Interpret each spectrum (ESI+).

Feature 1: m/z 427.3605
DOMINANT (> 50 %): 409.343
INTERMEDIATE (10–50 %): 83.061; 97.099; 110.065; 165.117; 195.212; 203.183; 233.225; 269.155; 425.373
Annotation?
Tentative composition C29H47O2+. A better scan would help confirm this. Much of the strong signal is not assigned to this ion. It comes off at 9.0 min.

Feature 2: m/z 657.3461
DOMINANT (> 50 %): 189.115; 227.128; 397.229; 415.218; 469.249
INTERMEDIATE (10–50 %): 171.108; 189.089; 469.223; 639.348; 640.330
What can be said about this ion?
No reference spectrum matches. Formula: undetermined. It comes off at 5.4 min.

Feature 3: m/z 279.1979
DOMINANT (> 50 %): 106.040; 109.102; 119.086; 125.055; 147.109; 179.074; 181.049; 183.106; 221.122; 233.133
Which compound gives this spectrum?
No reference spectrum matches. Formula: undetermined. Low-mass fragments fit 109.102 C8H13+. It comes off at 4.8 min.

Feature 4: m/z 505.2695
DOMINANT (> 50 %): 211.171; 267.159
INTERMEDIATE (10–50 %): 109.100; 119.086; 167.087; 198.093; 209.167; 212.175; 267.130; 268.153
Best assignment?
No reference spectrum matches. Ranked ion formulas (unconfirmed): C30H37N2O5+ 0.08. Low-mass fragments fit 119.086 C9H11+. It comes off at 3.0 min.

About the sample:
Sample origin: Homo sapiens
MS platform: maXis
Preparation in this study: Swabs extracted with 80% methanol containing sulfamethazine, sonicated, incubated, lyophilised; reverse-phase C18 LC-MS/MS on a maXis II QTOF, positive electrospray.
Sample: treatment: decomposition of donor body outdoors; method: reverse phase C18, positive ESI, maXis II; clinical group: deceased; extract: 80% methanol; material: skin swab
Data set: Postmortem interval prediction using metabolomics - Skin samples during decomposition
